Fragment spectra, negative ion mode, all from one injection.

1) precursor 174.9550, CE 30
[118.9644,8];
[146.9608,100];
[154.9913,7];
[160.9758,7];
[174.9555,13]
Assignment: Likely calcium adduct ion: CaC3H3O6-. This scan alone may not settle the call. RT 9.9 min.

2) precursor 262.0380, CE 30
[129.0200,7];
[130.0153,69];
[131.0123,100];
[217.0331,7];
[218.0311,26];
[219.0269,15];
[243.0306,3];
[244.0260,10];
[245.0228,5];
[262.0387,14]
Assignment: Reads as metal adduct ion. RT 9.8 min.

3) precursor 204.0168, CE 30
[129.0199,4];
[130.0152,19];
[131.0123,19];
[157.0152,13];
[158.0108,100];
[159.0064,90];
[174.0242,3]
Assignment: Neutral losses: CH2O2 to 158.0108, C2H2O3 to 130.0152. RT 9.8 min.

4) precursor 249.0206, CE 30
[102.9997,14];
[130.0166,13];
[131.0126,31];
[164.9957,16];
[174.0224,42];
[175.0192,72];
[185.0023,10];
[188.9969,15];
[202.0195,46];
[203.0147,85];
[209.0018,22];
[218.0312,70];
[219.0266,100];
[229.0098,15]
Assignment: Neutral losses: CH2O2 to 203.0147, C2H2O3 to 175.0192. RT 9.9 min.

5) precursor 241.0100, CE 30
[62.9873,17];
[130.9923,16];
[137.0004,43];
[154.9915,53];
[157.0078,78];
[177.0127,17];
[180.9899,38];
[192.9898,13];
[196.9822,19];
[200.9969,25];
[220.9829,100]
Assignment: Tentative composition C6H4F7O2-. RT 9.8 min.
Peak assignments: 62.9873 CFO2- | 137.0004 C5HF4- | 157.0078 C5H2F5- (loss of CH2F2O2) | 177.0127 C5H3F6- (loss of CHFO2) | 196.9822 C4F7O- (loss of C2H4O)

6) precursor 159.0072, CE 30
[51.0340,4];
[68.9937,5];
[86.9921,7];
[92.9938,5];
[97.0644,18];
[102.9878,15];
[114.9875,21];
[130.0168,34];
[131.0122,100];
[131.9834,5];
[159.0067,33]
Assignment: Likely formula C9H4O3 ([M-H]-, ion C9H3O3-). RT 9.7 min.

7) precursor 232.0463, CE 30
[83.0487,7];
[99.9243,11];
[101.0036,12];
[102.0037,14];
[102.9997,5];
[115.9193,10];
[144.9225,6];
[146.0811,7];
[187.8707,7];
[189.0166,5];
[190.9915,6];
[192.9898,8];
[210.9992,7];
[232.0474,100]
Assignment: Not annotated. RT 9.8 min.

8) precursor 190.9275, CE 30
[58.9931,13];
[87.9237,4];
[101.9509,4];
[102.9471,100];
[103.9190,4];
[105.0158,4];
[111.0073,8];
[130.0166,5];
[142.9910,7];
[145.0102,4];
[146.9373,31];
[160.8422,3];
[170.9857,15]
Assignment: Reads as inorganic or metal-containing ion. RT 9.8 min.

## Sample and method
Organism or sample type: Homo sapiens
MS platform: Agilent 6545 QTOF
Material: breast cancer cells
Strain: MDA-MB-231
Genotype: control (empty vector)
Extract: 80% methanol
Sample: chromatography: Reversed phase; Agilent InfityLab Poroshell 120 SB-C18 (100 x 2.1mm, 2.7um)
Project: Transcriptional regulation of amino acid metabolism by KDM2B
